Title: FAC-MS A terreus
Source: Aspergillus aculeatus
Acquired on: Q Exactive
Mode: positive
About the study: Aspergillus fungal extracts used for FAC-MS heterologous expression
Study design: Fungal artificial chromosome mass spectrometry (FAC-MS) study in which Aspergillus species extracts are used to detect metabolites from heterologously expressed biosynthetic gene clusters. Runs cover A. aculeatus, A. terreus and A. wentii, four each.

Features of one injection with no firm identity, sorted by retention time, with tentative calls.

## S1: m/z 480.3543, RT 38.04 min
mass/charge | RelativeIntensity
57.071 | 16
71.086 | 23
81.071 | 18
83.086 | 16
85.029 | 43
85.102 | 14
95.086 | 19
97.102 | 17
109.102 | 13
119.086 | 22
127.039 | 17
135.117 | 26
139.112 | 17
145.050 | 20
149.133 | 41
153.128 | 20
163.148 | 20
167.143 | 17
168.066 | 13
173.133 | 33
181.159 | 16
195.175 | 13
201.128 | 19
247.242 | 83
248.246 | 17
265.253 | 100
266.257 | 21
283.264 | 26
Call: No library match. No confident formula. By mass alone: 163.148 C12H19+, 127.039 C6H7O3+, 119.086 C9H11+, 109.102 C8H13+, 97.102 C7H13+, 95.086 C7H11+, 85.102 C6H13+, 85.029 C4H5O2+, 83.086 C6H11+, 81.071 C6H9+, 71.086 C5H11+, 57.071 C4H9+.

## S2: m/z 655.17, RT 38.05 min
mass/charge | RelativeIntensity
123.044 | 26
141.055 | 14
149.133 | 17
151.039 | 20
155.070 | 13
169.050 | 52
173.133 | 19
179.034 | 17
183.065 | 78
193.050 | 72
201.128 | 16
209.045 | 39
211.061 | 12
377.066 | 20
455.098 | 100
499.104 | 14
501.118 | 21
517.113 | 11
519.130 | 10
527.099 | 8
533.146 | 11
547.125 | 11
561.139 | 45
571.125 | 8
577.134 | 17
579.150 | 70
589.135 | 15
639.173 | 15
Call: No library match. No confident formula. By mass alone: 123.044 C7H7O2+.

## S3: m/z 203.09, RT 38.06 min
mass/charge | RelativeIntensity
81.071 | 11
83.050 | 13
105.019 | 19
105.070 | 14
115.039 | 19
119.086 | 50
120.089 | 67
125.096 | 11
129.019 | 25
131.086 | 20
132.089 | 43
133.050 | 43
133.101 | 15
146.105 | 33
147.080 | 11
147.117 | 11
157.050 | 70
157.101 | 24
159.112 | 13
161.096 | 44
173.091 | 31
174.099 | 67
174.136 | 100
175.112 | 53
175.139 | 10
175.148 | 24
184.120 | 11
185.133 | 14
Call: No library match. No confident formula. By mass alone: 157.101 C12H13+, 133.101 C10H13+, 131.086 C10H11+, 119.086 C9H11+, 115.039 C5H7O3+, 105.070 C8H9+, 105.019 C3H5O4+.

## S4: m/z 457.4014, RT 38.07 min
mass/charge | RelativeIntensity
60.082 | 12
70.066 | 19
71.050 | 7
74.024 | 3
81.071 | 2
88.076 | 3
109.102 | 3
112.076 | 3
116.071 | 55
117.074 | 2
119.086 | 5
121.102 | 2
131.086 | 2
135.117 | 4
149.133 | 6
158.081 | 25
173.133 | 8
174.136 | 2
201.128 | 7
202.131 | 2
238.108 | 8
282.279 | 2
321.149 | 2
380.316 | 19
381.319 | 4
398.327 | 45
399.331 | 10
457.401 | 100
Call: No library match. No confident formula. By mass alone: 119.086 C9H11+, 116.071 C5H10NO2+, 88.076 C4H10NO+, 74.024 C2H4NO2+, 71.050 C4H7O+, 70.066 C4H8N+, 60.082 C3H10N+. Commonly read as 70.066 (proline immonium), though other structures fit.

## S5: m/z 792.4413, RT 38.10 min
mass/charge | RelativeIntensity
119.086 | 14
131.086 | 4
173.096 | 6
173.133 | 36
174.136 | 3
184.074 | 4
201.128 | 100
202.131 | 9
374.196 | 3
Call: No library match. No confident formula. By mass alone: 119.086 C9H11+.

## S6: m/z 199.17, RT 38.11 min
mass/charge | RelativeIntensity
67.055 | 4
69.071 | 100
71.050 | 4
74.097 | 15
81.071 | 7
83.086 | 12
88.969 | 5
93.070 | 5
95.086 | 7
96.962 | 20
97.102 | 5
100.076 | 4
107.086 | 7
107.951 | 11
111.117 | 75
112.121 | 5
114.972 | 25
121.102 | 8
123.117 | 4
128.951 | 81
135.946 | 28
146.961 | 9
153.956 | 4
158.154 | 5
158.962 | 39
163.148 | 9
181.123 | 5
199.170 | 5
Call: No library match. No confident formula. By mass alone: 111.117 C8H15+, 95.086 C7H11+, 83.086 C6H11+, 81.071 C6H9+, 69.071 C5H9+.

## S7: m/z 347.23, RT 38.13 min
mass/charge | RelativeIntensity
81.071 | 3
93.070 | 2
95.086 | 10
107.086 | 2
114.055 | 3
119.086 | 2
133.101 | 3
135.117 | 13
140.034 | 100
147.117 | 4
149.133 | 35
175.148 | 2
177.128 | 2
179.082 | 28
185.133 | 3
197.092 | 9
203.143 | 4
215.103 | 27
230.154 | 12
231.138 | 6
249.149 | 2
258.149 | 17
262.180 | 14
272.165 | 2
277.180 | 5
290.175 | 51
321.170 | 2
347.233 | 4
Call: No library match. No confident formula. By mass alone: 140.034 C6H6NO3+, 95.086 C7H11+.

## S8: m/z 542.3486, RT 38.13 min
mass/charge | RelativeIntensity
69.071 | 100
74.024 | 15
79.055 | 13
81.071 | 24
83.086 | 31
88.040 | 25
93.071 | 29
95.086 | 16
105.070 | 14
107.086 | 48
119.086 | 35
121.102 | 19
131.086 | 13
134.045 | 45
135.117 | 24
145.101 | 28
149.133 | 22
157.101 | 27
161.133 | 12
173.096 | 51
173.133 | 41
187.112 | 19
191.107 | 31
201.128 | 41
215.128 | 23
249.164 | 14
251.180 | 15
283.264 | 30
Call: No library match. No confident formula. By mass alone: 161.133 C12H17+, 157.101 C12H13+, 145.101 C11H13+, 131.086 C10H11+, 121.102 C9H13+, 119.086 C9H11+, 107.086 C8H11+, 105.070 C8H9+, 95.086 C7H11+, 93.071 C7H9+, 88.040 C3H6NO2+, 83.086 C6H11+, 81.071 C6H9+, 79.055 C6H7+, 74.024 C2H4NO2+, 69.071 C5H9+.

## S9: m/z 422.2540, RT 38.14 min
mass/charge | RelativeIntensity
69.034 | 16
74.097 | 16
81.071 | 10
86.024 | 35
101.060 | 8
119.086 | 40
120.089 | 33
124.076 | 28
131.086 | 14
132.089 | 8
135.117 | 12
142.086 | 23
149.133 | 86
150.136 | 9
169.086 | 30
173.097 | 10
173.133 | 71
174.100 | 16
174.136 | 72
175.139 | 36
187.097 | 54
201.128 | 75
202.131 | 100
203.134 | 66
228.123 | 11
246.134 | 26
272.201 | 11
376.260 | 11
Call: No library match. No confident formula. By mass alone: 131.086 C10H11+, 124.076 C7H10NO+, 119.086 C9H11+, 101.060 C5H9O2+, 86.024 C3H4NO2+, 81.071 C6H9+, 74.097 C4H12N+, 69.034 C4H5O+.

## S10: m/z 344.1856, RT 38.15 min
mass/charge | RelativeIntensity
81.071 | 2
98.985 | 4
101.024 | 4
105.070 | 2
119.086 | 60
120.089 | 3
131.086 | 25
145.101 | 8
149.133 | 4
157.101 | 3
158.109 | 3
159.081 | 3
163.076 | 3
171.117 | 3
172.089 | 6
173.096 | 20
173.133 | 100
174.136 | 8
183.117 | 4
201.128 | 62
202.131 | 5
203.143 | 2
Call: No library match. No confident formula. By mass alone: 145.101 C11H13+, 131.086 C10H11+, 119.086 C9H11+.

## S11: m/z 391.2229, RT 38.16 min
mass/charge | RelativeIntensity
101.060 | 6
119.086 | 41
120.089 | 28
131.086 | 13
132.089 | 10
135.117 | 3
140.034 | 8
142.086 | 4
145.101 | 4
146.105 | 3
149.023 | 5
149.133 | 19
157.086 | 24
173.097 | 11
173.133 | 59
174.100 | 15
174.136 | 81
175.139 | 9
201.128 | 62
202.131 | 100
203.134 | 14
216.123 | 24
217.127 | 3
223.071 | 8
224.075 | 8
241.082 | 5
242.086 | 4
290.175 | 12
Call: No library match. No confident formula. By mass alone: 140.034 C6H6NO3+, 131.086 C10H11+, 119.086 C9H11+, 101.060 C5H9O2+.

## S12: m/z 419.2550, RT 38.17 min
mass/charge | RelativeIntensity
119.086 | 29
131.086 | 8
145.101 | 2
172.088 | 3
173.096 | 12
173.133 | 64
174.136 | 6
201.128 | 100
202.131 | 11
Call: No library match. No confident formula. By mass alone: 131.086 C10H11+, 119.086 C9H11+.

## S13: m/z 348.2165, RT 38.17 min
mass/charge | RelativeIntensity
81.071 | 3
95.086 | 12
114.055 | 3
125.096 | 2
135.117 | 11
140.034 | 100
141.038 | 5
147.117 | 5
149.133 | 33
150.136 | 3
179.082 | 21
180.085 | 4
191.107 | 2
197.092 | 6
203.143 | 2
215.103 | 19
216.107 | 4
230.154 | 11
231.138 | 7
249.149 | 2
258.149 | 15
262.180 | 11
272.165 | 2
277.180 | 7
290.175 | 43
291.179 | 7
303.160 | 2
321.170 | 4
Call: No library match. No confident formula. By mass alone: 140.034 C6H6NO3+, 95.086 C7H11+.

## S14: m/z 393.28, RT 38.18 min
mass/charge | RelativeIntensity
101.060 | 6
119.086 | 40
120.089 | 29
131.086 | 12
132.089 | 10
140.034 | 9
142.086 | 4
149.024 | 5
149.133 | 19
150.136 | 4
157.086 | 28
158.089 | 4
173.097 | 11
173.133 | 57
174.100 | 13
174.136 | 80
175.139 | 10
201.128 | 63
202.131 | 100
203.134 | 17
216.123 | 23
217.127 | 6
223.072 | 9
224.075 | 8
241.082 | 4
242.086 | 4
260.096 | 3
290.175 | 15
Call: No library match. No confident formula. By mass alone: 140.034 C6H6NO3+, 131.086 C10H11+, 119.086 C9H11+, 101.060 C5H9O2+.

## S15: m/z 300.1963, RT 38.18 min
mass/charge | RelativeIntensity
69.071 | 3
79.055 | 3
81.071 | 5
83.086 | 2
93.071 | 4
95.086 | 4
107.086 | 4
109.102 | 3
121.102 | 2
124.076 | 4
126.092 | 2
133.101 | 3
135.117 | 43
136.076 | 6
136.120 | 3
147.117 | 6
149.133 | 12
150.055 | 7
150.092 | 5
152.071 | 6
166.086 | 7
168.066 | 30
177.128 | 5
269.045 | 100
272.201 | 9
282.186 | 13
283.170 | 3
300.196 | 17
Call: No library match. No confident formula. By mass alone: 147.117 C11H15+, 81.071 C6H9+.

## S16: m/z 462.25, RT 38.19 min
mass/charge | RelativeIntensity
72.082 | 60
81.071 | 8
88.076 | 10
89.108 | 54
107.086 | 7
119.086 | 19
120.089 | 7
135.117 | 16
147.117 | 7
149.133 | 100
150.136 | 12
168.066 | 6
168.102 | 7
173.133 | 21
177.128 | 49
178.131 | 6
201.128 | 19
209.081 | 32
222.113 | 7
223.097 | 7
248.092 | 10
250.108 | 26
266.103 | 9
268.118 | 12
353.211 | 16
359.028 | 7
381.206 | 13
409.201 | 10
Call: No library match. No confident formula. By mass alone: 147.117 C11H15+, 119.086 C9H11+, 107.086 C8H11+, 89.108 C4H13N2+, 88.076 C4H10NO+, 81.071 C6H9+, 72.082 C4H10N+.

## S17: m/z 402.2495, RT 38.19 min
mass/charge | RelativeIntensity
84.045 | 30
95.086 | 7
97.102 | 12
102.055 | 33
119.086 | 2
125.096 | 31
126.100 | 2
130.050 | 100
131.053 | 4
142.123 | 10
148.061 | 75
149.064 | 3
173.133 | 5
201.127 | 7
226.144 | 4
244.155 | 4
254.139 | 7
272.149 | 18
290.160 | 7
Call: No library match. No confident formula. By mass alone: 130.050 C5H8NO3+, 125.096 C8H13O+, 102.055 C4H8NO2+, 97.102 C7H13+, 95.086 C7H11+, 84.045 C4H6NO+. Commonly read as 84.045 (glutamate or glutamine fragment), though other structures fit.

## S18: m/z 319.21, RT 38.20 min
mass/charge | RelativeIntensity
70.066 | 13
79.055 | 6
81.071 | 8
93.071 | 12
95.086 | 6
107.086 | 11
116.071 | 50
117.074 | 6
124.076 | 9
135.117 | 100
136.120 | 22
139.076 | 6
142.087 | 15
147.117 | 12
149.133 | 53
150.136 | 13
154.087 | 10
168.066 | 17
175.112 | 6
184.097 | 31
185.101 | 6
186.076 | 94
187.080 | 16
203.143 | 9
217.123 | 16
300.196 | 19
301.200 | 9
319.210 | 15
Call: Best ion formula, uncertain: C19H28NO3+. The selected precursor is its M+1 isotope peak.

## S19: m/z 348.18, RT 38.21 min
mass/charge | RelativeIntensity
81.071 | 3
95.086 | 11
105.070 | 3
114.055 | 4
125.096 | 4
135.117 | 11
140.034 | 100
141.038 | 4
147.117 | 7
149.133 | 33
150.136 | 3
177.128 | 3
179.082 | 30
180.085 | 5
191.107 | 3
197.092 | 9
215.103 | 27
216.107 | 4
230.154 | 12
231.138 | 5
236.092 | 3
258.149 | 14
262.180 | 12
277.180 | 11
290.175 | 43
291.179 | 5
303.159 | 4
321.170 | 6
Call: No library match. No confident formula. By mass alone: 147.117 C11H15+, 140.034 C6H6NO3+, 95.086 C7H11+.
